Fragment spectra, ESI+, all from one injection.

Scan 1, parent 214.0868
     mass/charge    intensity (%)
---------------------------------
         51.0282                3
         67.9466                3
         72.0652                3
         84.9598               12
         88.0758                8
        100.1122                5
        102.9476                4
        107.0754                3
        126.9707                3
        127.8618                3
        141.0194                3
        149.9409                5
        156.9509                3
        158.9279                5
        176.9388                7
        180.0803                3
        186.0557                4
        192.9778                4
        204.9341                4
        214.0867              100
Precursor loses C2H4 to 186.0557. Low-mass fragments fit 88.0758 C4H10NO+. It comes off at 1.5 min.

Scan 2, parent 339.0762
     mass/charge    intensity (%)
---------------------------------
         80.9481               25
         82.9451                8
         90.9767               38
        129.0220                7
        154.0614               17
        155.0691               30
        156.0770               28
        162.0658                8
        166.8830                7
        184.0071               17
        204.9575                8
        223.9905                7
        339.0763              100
Likely formula C13H14N4O5S ([M+H]+, ion C13H15N4O5S+). Class: Benzene and substituted derivatives. Estimated probability 0.97. It comes off at 3.3 min.
Annotated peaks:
154.0614: C6H8N3O2+
155.0691: C6H9N3O2+•
156.0770: C6H10N3O2+
162.0658: C8H8N3O+
184.0071: C7H6NO3S+
339.0763: C13H15N4O5S+ precursor
Structure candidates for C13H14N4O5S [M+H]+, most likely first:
COc1cc(NS(=O)(=O)c2ccc(NC=O)cc2)nc(OC)n1 0.48
COc1cc(OC)nc(NS(=O)(=O)c2ccc(NC=O)cc2)n1 (in silico) 0.07
something else 0.45

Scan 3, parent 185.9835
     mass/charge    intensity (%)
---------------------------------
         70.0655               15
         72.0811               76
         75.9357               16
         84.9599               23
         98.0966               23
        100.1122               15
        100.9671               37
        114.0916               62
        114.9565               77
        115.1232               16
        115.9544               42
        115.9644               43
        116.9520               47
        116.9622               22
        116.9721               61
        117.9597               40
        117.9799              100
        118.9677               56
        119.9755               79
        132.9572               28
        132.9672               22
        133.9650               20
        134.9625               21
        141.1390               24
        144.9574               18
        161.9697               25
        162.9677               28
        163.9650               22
Reads as inorganic or metal-containing ion. Estimated probability 0.80. It comes off at 6.0 min.

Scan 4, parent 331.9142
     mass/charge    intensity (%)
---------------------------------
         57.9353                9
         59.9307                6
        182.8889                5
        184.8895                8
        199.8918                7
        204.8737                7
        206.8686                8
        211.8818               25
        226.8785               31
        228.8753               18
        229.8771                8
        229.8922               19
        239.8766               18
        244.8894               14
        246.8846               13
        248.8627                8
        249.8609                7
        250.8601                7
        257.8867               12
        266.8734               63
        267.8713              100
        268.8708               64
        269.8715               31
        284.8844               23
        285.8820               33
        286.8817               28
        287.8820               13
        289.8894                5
Reads as inorganic or metal-containing ion. Estimated probability 0.80. It comes off at 8.4 min.

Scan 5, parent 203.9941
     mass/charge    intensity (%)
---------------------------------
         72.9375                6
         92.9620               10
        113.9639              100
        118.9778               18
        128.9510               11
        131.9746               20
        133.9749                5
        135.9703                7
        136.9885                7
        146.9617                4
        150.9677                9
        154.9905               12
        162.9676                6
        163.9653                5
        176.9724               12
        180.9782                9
Reads as inorganic or metal-containing ion. Estimated probability 0.65. It comes off at 8.4 min.

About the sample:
Acquired on: Q Exactive
Run type: pooled QC
Title: U19 T1000 Serum Untargeted Metabolomics
